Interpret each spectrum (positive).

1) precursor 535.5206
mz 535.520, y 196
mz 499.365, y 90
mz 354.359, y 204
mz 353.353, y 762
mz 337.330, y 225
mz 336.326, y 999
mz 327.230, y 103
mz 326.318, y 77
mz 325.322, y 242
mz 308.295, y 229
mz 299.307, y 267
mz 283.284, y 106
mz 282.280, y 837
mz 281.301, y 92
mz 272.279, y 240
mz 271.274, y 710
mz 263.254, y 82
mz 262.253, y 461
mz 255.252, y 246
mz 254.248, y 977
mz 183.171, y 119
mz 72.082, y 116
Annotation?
Ion C34H67N2O2+, likely [M+H]+ of C34H66N2O2; structure open. Likely class: Fatty Acyls. Eluted at 9.8 min.
Candidates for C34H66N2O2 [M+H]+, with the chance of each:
  18% CCCCCCCCC=CCCCCCCCC(=O)NCCCCNC(=O)CCCCCCCCCCC (in silico)
  82% other
Peaks:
  535.520 precursor
  353.353 C22H45N2O+
  336.326 C22H42NO+
  325.322 C20H41N2O+
  308.295 C20H38NO+
  299.307 C18H39N2O+
  282.280 C18H36NO+
  262.253 C18H32N+
  254.248 C16H32NO+

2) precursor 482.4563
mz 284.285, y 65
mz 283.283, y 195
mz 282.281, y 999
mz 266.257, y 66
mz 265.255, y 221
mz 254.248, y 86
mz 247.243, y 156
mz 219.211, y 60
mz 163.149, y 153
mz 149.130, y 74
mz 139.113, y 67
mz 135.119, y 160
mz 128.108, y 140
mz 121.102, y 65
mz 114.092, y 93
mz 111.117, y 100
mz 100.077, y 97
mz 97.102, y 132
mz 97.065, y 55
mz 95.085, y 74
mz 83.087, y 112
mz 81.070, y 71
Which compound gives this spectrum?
Tentative formulas, best first: C30H60NO3+, score 0.40. Small ions: 163.149 C12H19+, 121.102 C9H13+, 114.092 C6H12NO+, 111.117 C8H15+, 100.077 C5H10NO+, 97.102 C7H13+, 97.065 C6H9O+, 95.085 C7H11+, 83.087 C6H11+, 81.070 C6H9+. Eluted at 10.2 min.

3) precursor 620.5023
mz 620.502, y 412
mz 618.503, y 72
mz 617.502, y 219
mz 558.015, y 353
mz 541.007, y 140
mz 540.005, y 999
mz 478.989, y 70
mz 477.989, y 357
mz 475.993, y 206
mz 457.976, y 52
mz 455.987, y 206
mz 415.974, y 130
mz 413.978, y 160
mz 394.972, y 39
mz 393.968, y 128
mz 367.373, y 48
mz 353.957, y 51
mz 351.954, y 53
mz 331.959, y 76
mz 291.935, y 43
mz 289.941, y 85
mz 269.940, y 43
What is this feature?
Likely inorganic or metal-containing ion. Eluted at 10.4 min.

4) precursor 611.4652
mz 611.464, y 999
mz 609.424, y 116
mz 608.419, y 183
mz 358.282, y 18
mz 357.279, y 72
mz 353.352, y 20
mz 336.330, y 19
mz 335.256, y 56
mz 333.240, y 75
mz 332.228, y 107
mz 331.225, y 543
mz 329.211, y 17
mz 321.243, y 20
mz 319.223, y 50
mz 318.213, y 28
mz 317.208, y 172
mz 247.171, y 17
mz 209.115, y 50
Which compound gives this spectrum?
Ion formula probably C37H64NaO5+. Eluted at 10.4 min.
Peaks:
  611.464 precursor
  335.256 C19H36NaO3+
  333.240 C19H34NaO3+
  331.225 C19H32NaO3+
  317.208 C18H30NaO3+
  209.115 C10H18NaO3+

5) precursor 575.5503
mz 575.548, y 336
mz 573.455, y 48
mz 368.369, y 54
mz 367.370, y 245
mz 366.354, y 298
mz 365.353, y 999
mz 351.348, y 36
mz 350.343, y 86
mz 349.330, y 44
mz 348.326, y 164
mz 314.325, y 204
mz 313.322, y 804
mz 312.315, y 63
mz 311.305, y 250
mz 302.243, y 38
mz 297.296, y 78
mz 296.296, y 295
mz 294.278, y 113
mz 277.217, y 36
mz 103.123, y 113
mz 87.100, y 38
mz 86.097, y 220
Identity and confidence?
Ion C37H71N2O2+, likely [M+H]+ of C37H70N2O2; structure open. Eluted at 10.0 min.
Candidates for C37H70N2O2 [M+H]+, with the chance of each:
  20% CCCCCC=CCC=CCCCCCCCC(=O)NCCCCCNC(=O)CCCCCCCCCCCCC (in silico)
  80% other
Peaks:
  575.548 precursor
  367.370 C23H47N2O+
  365.353 C23H45N2O+
  350.343 C23H44NO+
  348.326 C23H42NO+
  313.322 C19H41N2O+
  296.296 C19H38NO+
  103.123 C5H15N2+
  86.097 C5H12N+

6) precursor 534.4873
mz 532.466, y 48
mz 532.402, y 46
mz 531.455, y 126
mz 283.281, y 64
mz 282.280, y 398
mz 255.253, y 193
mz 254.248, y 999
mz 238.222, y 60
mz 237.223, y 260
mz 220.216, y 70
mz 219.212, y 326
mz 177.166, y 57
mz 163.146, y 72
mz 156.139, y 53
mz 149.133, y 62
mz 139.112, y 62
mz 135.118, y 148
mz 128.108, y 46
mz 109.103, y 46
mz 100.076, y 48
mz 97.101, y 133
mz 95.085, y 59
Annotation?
Tentative formulas, best first: C34H64NO3+, score 0.33. Small ions: 149.133 C11H17+, 135.118 C10H15+, 97.101 C7H13+, 95.085 C7H11+. Eluted at 10.3 min.

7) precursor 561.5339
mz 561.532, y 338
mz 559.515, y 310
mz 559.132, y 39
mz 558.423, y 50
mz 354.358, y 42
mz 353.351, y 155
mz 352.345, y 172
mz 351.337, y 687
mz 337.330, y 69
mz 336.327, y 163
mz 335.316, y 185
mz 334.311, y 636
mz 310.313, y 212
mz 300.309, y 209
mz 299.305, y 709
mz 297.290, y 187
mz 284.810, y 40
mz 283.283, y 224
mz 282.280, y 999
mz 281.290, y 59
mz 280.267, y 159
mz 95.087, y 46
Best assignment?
Tentative formulas, best first: C36H69N2O2+, score 0.12. Eluted at 9.9 min.

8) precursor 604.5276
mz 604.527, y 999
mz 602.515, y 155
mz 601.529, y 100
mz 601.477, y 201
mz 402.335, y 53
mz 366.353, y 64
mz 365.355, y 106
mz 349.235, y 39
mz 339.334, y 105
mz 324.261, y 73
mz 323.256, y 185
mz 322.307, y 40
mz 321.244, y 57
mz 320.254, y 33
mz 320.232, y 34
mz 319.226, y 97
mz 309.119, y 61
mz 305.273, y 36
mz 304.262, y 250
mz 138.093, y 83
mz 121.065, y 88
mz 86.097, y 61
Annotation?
Small ions: 121.065 C8H9O+, 86.097 C5H12N+. Often a marker: 86.097 (leucine or isoleucine immonium); isomers are possible. Eluted at 10.1 min.

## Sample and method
Species: Homo sapiens
Instrument: maXis
Preparation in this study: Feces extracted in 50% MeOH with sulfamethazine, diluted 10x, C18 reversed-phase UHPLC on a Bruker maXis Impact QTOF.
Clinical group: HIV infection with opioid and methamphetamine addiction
Method: C18 RP-UHPLC, Bruker maXis Impact
Extract: 50% methanol
Treatment: no buffer
Material: feces
Project: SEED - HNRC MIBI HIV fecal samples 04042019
Keywords: CMI, SEED, HIV, fecal, Human
MassIVE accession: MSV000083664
